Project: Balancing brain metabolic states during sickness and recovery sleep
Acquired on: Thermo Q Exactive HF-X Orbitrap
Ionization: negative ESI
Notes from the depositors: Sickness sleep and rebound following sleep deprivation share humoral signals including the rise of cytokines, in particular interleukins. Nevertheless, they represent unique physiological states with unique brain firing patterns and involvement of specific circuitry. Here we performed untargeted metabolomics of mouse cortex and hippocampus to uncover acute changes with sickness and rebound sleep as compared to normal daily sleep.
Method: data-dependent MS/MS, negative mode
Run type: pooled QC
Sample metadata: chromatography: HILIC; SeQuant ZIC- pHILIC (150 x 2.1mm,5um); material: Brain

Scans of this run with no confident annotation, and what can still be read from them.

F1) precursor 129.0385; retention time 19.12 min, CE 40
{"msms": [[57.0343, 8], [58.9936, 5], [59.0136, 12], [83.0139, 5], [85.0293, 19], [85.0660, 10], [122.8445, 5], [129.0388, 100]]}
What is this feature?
Likely formula C5H7NO3 ([M-H]-, ion C5H6NO3-). What was isolated is the M+1 isotope of that ion. The spectrum may be mixed.

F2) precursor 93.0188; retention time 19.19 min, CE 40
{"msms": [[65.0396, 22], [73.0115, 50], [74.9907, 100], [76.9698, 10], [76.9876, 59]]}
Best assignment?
Losses from the precursor: HF to 73.0115. Formula: undetermined. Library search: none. The spectrum may be mixed.

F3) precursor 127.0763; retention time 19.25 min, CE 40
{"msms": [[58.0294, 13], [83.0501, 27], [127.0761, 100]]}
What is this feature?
Likely formula C7H12O2 ([M-H]-, ion C7H11O2-). This scan alone may not settle the call. The spectrum may be mixed.
Structure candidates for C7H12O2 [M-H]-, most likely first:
Cyclohexanecarboxylic acid, O=C(O)C1CCCCC1, p=0.18
2,2-dimethyl-4-pentenoic acid, C=CCC(C)(C)C(=O)O, p=0.05
1,3-dimethylcyclobutane-1-carboxylic acid, CC1CC(C)(C(=O)O)C1, p=0.05
1,2-dimethylcyclobutane-1-carboxylic acid, CC1CCC1(C)C(=O)O, p=0.03
2-heptenoic acid, CCCCC=CC(=O)O, p=0.03
not listed, p=0.66
Peaks:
83.0501 = C5H7O- (C2H4O lost)
127.0761 = precursor

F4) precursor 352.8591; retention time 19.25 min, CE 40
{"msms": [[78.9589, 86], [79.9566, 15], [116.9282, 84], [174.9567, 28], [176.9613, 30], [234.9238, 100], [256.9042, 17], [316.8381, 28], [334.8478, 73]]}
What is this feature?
Likely inorganic or metal-containing ion.

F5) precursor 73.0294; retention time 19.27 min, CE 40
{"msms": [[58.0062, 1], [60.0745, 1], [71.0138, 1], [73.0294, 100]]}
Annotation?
Likely formula C3H6O2 ([M-H]-, ion C3H5O2-).

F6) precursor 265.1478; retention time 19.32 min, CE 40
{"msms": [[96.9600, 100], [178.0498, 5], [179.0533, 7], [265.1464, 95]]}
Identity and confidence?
[M-H]- of C12H26O4S; a weak lead is Dodecyl sulfate, CCCCCCCCCCCCOS(=O)(=O)O or something close to it.
Structure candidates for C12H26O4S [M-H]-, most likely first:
Dodecyl sulfate, CCCCCCCCCCCCOS(=O)(=O)O, p=0.52
dodecan-5-yl hydrogen sulfate, CCCCCCCC(CCCC)OS(=O)(=O)O, p=0.03
dodecan-4-yl hydrogen sulfate, CCCCCCCCC(CCC)OS(=O)(=O)O, p=0.03
not listed, p=0.42
Peaks:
96.9600 = HO4S-
265.1464 = precursor

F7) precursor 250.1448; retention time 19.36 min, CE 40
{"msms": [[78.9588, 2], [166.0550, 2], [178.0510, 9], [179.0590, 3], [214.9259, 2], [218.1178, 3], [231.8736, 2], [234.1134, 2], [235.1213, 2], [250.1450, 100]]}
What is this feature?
Likely formula C14H21NO3 ([M-H]-, ion C14H20NO3-). This scan alone may not settle the call.
Peaks:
178.0510 = C9H8NO3- (C5H12 lost)
179.0590 = C9H9NO3-•
218.1178 = C13H16NO2- (CH4O lost)
234.1134 = C13H16NO3- (CH4 lost)
235.1213 = C13H17NO3-•
250.1450 = precursor

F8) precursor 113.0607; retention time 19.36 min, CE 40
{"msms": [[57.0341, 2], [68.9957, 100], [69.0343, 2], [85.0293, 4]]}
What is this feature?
Likely formula C6H10O2 ([M-H]-, ion C6H9O2-). Much of the strong signal is not assigned to this ion. The spectrum may be mixed.

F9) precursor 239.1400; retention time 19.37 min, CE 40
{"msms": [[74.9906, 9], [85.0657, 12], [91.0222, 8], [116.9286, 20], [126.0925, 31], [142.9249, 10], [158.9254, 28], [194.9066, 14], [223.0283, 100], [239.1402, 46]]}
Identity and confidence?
Small ions: 126.0925 C7H12NO-, 85.0657 C5H9O-. Formula: undetermined. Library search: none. The spectrum may be mixed.

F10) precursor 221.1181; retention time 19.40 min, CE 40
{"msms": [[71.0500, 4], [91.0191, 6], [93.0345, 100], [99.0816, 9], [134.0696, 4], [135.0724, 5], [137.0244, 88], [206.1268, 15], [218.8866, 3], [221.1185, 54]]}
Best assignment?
[M-H]- of C13H18O3; a weak lead is Hexyl salicylate, CCCCCCOC(=O)c1ccccc1O or something close to it. Likely class: Benzene and substituted derivatives.
Structure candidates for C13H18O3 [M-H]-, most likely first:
Hexyl salicylate, CCCCCCOC(=O)c1ccccc1O, p=0.41
not listed, p=0.59
Peaks:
93.0345 = C6H5O-
99.0816 = C6H11O-
137.0244 = C7H5O3- (C6H12 lost)
221.1185 = precursor

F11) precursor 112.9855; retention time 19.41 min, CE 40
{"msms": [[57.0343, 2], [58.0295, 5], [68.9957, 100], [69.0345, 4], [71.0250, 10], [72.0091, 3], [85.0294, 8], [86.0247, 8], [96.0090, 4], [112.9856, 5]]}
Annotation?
[M-H]- of C2HF3O2, probably Trifluoroacetic acid, O=C(O)C(F)(F)F. This scan alone may not settle the call.
Structure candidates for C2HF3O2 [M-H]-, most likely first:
Trifluoroacetic acid, O=C(O)C(F)(F)F, p=0.77
not listed, p=0.23
Peaks:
68.9957 = CF3- (CO2 lost)
112.9856 = precursor

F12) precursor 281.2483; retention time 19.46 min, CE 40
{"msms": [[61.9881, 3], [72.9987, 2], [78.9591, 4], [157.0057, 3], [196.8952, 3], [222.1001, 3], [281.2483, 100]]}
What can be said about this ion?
Tentative composition C18H33O2-.

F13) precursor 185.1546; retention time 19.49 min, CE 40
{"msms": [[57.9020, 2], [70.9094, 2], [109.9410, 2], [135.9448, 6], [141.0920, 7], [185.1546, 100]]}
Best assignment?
Likely formula C11H22O2 ([M-H]-, ion C11H21O2-).

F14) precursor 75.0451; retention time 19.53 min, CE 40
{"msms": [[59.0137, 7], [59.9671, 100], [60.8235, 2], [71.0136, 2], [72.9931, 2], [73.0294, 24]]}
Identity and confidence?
Likely formula C3H8O2 ([M-H]-, ion C3H7O2-). The spectrum may be mixed.

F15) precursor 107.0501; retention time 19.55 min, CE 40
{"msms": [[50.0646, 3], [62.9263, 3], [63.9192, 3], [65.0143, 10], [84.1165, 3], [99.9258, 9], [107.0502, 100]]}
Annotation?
Tentative composition C7H7O-.
